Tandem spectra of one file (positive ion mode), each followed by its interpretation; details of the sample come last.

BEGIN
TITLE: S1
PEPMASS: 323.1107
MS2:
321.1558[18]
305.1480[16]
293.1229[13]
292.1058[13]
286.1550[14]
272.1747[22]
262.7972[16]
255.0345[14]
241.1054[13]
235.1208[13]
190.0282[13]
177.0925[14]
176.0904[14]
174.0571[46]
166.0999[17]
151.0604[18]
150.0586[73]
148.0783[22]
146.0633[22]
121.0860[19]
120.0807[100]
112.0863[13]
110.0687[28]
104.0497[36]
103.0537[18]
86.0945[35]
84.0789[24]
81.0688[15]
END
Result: Small ions: 120.0807 C8H10N+, 112.0863 C5H10N3+, 104.0497 C7H6N+, 103.0537 C8H7+. Possible markers: 120.0807 (phenylalanine immonium). It comes off at 4.2 min.

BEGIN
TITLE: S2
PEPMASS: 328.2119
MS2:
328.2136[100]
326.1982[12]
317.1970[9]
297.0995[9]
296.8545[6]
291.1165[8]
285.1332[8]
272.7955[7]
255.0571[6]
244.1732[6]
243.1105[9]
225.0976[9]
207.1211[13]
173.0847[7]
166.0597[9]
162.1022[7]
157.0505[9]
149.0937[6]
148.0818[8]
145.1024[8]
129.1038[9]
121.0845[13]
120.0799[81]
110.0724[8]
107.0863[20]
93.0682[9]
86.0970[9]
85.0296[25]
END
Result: Small ions: 162.1022 C9H12N3+, 107.0863 C8H11+, 86.0970 C5H12N+. It comes off at 4.3 min.

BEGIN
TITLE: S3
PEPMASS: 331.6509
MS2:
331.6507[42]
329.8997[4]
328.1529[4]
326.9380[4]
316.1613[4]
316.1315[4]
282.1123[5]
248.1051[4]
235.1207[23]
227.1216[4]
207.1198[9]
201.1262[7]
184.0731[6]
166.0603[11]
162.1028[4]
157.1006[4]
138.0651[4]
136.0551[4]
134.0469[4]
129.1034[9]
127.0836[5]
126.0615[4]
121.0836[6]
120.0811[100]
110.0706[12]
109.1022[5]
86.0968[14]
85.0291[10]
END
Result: Small ions: 120.0811 C8H10N+, 86.0968 C5H12N+, 85.0291 C4H5O2+. Possible markers: 120.0811 (phenylalanine immonium). It comes off at 4.3 min.

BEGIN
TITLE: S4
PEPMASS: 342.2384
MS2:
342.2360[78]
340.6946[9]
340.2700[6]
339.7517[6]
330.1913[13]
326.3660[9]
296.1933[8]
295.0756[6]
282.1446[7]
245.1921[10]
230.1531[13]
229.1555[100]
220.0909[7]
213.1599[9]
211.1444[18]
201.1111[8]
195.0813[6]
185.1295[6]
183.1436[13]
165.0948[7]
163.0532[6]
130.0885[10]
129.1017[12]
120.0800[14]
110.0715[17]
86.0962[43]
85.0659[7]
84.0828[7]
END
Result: Small ions: 110.0715 C5H8N3+, 86.0962 C5H12N+. Possible markers: 110.0715 (histidine immonium), 86.0962 (leucine or isoleucine immonium). Formula candidates: C17H32N3O4+ 0.14. It comes off at 4.3 min.

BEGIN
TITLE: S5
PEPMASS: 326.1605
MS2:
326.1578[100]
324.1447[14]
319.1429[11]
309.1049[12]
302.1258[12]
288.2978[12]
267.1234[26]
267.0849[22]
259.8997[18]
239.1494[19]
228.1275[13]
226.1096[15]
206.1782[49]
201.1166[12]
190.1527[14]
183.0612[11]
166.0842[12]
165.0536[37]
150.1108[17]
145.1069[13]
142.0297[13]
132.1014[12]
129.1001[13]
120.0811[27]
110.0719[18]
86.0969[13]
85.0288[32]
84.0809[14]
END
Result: Small ions: 120.0811 C8H10N+, 86.0969 C5H12N+, 85.0288 C4H5O2+, 84.0809 C5H10N+. Possible markers: 120.0811 (phenylalanine immonium), 86.0969 (leucine or isoleucine immonium), 84.0809 (lysine or pipecolate immonium). It comes off at 4.4 min.

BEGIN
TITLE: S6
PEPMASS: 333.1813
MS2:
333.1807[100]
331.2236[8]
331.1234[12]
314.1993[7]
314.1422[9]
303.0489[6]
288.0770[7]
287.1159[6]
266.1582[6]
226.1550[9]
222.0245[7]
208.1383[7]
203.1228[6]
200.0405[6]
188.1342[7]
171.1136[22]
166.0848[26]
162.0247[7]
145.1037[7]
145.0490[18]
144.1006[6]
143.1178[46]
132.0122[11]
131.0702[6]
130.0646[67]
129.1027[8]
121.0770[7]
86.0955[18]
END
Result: C18H25N2O4+; most likely C18H24N2O4 as [M+H]+. No structure assigned. It comes off at 4.5 min.
Peak assignments: 333.1807 C18H25N2O4+ precursor; 171.1136 C8H15N2O2+; 145.0490 C6H9O4+; 143.1178 C7H15N2O+; 130.0646 C9H8N+; 129.1027 C6H13N2O+; 121.0770 C7H9N2+

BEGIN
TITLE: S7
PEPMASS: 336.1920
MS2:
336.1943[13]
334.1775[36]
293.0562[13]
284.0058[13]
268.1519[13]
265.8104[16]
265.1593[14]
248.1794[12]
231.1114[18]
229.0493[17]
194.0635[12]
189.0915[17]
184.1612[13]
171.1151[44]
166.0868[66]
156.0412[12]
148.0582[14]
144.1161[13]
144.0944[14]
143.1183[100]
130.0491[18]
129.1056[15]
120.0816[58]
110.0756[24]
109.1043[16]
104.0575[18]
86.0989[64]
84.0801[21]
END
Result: C17H26N3O4+; most likely C17H25N3O4 as [M+H]+. No structure assigned. It comes off at 4.5 min.

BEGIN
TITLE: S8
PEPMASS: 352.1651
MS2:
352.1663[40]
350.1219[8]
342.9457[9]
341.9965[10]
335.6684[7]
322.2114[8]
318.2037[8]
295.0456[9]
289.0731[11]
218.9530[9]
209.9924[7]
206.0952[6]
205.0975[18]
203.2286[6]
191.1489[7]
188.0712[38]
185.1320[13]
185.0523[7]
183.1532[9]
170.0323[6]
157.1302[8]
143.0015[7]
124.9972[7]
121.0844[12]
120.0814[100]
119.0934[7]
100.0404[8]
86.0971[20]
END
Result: [M+H]+ of C20H21N3O3; a weak lead is H-phe-trp-oh, NC(Cc1ccccc1)C(=O)NC(Cc1c[nH]c2ccccc12)C(=O)O or something close to it. Class: Carboxylic acids and derivatives. It comes off at 4.5 min.
Peak assignments: 352.1663 C20H22N3O3+ precursor; 205.0975 C11H13N2O2+; 188.0712 C11H10NO2+; 185.1320 C14H17+; 120.0814 C8H10N+; 86.0971 C5H12N+
Candidates for C20H21N3O3 [M+H]+, with the chance of each: 0.33 H-phe-trp-oh, NC(Cc1ccccc1)C(=O)NC(Cc1c[nH]c2ccccc12)C(=O)O; 0.67 something else

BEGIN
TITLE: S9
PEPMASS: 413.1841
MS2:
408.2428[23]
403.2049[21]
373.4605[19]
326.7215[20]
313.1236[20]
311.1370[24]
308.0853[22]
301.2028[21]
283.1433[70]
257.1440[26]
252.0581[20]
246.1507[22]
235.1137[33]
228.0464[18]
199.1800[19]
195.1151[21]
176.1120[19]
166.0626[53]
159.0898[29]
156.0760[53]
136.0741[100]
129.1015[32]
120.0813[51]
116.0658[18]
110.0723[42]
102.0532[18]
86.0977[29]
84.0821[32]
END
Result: Small ions: 120.0813 C8H10N+. Possible markers: 120.0813 (phenylalanine immonium). It comes off at 4.5 min.

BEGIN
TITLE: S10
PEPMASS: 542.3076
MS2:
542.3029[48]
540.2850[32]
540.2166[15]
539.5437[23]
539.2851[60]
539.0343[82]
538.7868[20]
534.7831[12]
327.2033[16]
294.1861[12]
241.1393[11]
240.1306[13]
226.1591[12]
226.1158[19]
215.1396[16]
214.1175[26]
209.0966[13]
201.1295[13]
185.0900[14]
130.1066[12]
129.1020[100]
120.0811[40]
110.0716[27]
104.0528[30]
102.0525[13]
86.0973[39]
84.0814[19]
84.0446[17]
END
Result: Small ions: 120.0811 C8H10N+, 86.0973 C5H12N+, 84.0814 C5H10N+, 84.0446 C4H6NO+. Possible markers: 120.0811 (phenylalanine immonium), 86.0973 (leucine or isoleucine immonium), 84.0814 (lysine or pipecolate immonium). It comes off at 4.6 min.

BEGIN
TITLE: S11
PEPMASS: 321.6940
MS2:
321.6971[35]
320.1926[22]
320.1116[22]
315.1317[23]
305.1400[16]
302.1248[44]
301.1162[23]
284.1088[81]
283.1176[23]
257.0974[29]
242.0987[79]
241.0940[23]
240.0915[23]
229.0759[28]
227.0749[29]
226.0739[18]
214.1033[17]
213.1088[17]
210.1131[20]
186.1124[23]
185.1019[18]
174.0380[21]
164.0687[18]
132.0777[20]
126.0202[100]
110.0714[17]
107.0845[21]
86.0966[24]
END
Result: Small ions: 110.0714 C5H8N3+, 86.0966 C5H12N+. Possible markers: 110.0714 (histidine immonium), 86.0966 (leucine or isoleucine immonium). It comes off at 4.6 min.

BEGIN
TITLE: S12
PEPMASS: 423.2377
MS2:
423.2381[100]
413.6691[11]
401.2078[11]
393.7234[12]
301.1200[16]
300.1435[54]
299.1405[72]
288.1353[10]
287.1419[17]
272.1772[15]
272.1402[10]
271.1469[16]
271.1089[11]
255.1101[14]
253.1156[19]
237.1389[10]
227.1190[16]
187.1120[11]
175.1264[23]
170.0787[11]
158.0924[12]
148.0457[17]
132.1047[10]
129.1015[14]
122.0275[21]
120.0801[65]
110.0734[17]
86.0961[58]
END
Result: Small ions: 158.0924 C6H12N3O2+, 86.0961 C5H12N+. Possible markers: 86.0961 (leucine or isoleucine immonium). It comes off at 4.6 min.

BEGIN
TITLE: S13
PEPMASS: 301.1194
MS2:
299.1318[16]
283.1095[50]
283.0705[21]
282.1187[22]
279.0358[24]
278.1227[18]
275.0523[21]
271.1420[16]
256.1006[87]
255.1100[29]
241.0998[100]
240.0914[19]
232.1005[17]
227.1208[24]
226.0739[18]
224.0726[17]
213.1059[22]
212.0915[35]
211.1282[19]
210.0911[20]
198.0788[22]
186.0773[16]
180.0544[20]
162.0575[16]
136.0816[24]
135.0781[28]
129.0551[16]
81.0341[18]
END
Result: Ion formula probably C16H17N2O4+. This scan alone may not settle the call. Much of the strong signal is not assigned to this ion. It comes off at 4.6 min.

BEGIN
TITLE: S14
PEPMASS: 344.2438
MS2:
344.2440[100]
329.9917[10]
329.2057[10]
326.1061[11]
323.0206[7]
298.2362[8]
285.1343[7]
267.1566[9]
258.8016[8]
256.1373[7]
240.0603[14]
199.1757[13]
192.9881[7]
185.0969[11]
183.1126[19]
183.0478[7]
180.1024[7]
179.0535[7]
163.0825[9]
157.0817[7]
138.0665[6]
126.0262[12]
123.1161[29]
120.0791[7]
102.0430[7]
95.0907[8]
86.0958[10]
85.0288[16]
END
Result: Ion formula probably C18H34NO5+. It comes off at 4.7 min.

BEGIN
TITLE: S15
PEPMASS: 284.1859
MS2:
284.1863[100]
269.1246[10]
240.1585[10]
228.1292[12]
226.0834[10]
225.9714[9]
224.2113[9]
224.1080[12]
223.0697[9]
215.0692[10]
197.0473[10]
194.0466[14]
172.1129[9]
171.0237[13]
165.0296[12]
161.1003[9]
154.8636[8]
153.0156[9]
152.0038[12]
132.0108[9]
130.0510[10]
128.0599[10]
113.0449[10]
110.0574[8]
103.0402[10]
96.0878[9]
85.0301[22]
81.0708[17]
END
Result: Ion formula probably C15H26NO4+. This scan alone may not settle the call. It comes off at 4.7 min.

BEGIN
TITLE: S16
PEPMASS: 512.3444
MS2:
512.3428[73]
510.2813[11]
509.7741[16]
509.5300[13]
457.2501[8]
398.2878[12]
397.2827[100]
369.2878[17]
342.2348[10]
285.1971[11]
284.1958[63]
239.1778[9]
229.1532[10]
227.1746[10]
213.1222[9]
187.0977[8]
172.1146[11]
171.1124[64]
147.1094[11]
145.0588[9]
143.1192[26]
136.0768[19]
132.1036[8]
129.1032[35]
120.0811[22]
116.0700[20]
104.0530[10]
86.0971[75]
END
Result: Ion formula probably C25H46N5O6+. It comes off at 4.7 min.
Peak assignments: 512.3428 C25H46N5O6+ precursor; 342.2348 C12H32N5O6+; 284.1958 C14H26N3O3+; 187.0977 C10H11N4+; 171.1124 C8H15N2O2+; 136.0768 C8H10NO+; 129.1032 C6H13N2O+; 120.0811 C8H10N+; 116.0700 C5H10NO2+; 86.0971 C5H12N+
Candidates for C25H45N5O6 [M+H]+, with the chance of each: 0.06 CCC(C)C(NC(=O)C(CC(C)C)NC(=O)CN)C(=O)NC(CC(C)C)C(=O)N1CCCC1C(=O)O (in silico); 0.05 CC(C)CC(N)C(=O)NCC(=O)NC(CC(C)C)C(=O)NC(CC(C)C)C(=O)N1CCCC1C(=O)O; 0.89 something else

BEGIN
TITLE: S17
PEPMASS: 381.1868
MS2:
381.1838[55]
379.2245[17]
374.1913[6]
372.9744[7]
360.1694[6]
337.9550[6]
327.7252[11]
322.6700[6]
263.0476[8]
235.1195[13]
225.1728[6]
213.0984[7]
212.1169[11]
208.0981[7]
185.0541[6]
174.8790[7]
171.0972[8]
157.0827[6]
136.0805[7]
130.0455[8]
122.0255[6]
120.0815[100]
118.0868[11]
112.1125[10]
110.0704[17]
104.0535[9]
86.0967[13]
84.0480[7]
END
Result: Small ions: 120.0815 C8H10N+, 118.0868 C5H12NO2+, 112.1125 C7H14N+, 86.0967 C5H12N+. Possible markers: 120.0815 (phenylalanine immonium). It comes off at 4.8 min.

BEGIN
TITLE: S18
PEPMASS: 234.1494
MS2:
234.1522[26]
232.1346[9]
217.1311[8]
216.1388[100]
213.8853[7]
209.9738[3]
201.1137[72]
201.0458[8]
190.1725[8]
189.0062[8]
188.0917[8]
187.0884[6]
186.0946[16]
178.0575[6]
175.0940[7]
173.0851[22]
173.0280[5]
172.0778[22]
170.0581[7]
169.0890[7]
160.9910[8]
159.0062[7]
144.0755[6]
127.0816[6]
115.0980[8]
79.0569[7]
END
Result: Ion formula probably C14H20NO2+. The call may need more than this one scan. It comes off at 4.8 min.

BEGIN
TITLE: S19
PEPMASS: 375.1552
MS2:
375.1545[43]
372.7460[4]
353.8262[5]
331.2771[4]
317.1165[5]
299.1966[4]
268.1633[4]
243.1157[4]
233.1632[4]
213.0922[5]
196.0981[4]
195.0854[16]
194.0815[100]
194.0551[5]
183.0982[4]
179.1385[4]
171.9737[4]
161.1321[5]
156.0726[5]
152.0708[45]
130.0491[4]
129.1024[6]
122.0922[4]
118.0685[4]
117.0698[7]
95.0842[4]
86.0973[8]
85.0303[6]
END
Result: Ion formula probably C19H23N2O6+. It comes off at 4.8 min.
Peak assignments: 375.1545 C19H23N2O6+ precursor; 213.0922 C14H13O2+; 194.0815 C10H12NO3+; 161.1321 C12H17+; 152.0708 C8H10NO2+; 129.1024 C6H13N2O+; 117.0698 C9H9+; 86.0973 C5H12N+

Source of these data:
Mass spectrometer: maXis
Run type: pooled QC
Study: CalTech murine model autism study
Tags: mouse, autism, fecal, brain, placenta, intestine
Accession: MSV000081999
